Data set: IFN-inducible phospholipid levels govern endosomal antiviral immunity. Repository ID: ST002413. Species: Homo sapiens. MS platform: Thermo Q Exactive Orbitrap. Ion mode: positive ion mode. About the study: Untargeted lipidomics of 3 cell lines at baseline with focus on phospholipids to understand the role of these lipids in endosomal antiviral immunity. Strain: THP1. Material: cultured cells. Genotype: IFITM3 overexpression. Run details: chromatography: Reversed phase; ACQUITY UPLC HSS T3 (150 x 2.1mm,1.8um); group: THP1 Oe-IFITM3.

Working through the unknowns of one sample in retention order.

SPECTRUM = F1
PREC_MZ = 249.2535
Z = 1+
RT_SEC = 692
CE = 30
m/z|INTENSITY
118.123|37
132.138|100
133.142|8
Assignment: Small ions: 132.138 C7H18NO+, 118.123 C6H16NO+.

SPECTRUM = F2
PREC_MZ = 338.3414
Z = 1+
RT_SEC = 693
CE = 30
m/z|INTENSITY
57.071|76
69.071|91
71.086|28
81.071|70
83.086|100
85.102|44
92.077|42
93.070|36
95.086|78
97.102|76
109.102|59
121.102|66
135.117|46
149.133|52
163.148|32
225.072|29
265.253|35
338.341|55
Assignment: Tentative formulas, best first: C22H44NO+ 0.91. Top candidate: [M+H]+ of C22H43NO. Under C22H44NO+: main product ions: 265.253 C18H33O+, 163.148 C12H19+, 149.133 C11H17+, 135.117 C10H15+, 121.102 C9H13+, 109.102 C8H13+, 97.102 C7H13+, 95.086 C7H11+, 93.070 C7H9+, 85.102 C6H13+, 83.086 C6H11+, 81.071 C6H9+, 71.086 C5H11+, 69.071 C5H9+, 57.071 C4H9+.

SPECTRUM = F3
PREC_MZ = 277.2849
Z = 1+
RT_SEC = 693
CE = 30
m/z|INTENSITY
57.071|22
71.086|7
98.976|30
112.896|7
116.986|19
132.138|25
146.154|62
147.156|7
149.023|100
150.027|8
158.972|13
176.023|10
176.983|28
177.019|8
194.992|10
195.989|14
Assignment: Small ions: 146.154 C8H20NO+, 71.086 C5H11+.

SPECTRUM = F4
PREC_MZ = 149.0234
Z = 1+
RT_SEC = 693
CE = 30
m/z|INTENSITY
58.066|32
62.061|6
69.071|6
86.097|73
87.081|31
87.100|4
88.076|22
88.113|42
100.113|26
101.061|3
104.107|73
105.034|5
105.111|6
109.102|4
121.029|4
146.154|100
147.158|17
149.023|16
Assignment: Unassigned.

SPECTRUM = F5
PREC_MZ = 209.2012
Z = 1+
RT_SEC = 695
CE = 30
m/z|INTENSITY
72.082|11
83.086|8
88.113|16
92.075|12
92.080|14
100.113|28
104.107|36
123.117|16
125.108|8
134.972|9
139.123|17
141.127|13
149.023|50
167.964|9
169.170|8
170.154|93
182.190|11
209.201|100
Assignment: Best ion formula, uncertain: C13H25N2+. This spectrum alone may not be enough to confirm it. Much of the strong signal is not assigned to this ion.

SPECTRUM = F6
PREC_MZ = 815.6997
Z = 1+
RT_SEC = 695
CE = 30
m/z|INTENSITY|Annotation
86.097|7|C5H12N+
92.079|4|
95.086|5|C7H11+
109.102|3|
125.000|4|
184.073|100|C5H15NO4P+
185.077|6|
Assignment: Probably SM 42:1;O2, C47H95N2O6P, as [M+H]+.

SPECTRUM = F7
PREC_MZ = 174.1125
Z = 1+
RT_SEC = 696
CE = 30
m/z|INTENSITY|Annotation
71.050|21|C4H7O+
72.045|32|C3H6NO+
72.082|23|C4H10N+
73.029|17|C3H5O2+
83.086|24|C6H11+ loss of C2H5NO3
86.097|25|C5H12N+ loss of C3H4O3
89.072|18|
111.092|23|
111.100|14|
113.108|24|
114.092|100|C6H12NO+ loss of C2H4O2
124.120|33|
132.102|42|C6H14NO2+ loss of C2H2O
132.139|21|
142.131|37|
171.147|13|
171.157|42|
174.113|15|C8H16NO3+ precursor
Assignment: Ion C8H16NO3+, likely [M+H]+ of C8H15NO3; structure open.

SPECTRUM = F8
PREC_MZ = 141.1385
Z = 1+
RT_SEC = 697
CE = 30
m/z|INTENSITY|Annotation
56.050|10|C3H6N+ loss of C5H11N
57.071|3|C4H9+ loss of C4H8N2
58.066|49|C3H8N+ loss of C5H9N
59.069|2|
70.066|4|C4H8N+ loss of C4H9N
72.082|20|C4H10N+ loss of C4H7N
84.081|11|C5H10N+ loss of C3H7N
86.097|3|C5H12N+ loss of C3H5N
102.128|7|C6H16N+ loss of C2HN
124.112|2|
139.123|2|
141.139|100|C8H17N2+ precursor
Assignment: Ion C8H17N2+, likely [M+H]+ of C8H16N2; structure open.

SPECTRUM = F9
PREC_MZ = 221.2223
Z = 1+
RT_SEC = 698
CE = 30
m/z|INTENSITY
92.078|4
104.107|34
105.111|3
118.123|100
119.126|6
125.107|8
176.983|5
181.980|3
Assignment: Small ions: 118.123 C6H16NO+, 104.107 C5H14NO+. Often a marker: 104.107 (choline); isomers are possible.

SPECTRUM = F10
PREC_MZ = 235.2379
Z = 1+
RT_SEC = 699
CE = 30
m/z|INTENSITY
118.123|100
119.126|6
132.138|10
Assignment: Possibly a dimer of the ion at 118.123. Small ions: 132.138 C7H18NO+, 118.123 C6H16NO+.

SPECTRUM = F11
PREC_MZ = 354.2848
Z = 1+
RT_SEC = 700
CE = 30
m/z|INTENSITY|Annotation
58.053|6|
59.050|17|C3H7O+
87.045|11|C4H7O2+
88.113|8|
91.928|8|
92.075|10|
92.080|8|
102.907|8|
103.076|100|C5H11O2+
Assignment: Ion C17H40NO6+, likely [M+NH4]+ of C17H36O6; structure open. A better scan would help confirm this.
Ranked candidates for C17H36O6 [M+NH4]+: 38% CCCCOCCOCCOCOCCOCCOCCCC | 62% not listed

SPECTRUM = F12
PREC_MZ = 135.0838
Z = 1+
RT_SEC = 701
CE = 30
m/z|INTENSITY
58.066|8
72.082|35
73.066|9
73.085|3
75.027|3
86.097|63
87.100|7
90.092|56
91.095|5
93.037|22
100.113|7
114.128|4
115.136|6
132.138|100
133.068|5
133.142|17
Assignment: Precursor loses C3H6 to 93.037. Small ions: 73.066 C4H9O+, 72.082 C4H10N+.

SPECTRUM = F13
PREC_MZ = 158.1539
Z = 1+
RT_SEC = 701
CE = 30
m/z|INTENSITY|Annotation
57.071|3|
58.066|35|C3H8N+
70.066|12|C4H8N+ loss of C5H12O
71.086|40|C5H11+ loss of C4H9NO
72.082|17|C4H10N+ loss of C5H10O
72.090|5|
84.081|3|
86.097|16|C5H12N+ loss of C4H8O
96.081|29|C6H10N+ loss of C3H10O
98.097|4|C6H12N+ loss of C3H8O
100.113|4|C6H14N+ loss of C3H6O
138.128|5|
155.154|100|
156.138|11|
156.158|27|
Assignment: Ion C9H20NO+, likely [M+H]+ of C9H19NO; structure open.

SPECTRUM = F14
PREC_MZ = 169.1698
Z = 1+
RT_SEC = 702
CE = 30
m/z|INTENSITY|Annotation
55.055|2|C4H7+
57.071|3|C4H9+
70.066|4|C4H8N+ loss of C6H13N
71.086|18|C5H11+ loss of C5H10N2
72.082|17|C4H10N+ loss of C6H11N
83.086|9|C6H11+ loss of C4H10N2
84.081|8|C5H10N+ loss of C5H11N
86.097|22|C5H12N+ loss of C5H9N
98.097|2|C6H12N+ loss of C4H9N
100.113|19|C6H14N+ loss of C4H7N
110.097|11|C7H12N+ loss of C3H9N
111.092|5|C6H11N2+ loss of C4H10
123.117|25|C9H15+ loss of CH6N2
124.120|2|
141.127|28|
142.131|3|
167.154|2|
169.170|100|C10H21N2+ precursor
Assignment: Best ion formula, uncertain: C10H21N2+.

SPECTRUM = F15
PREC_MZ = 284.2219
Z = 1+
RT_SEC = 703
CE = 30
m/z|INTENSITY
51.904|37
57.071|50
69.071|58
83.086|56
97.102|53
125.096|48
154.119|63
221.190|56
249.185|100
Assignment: The ion is C16H30NO3+. A better scan would help confirm this.
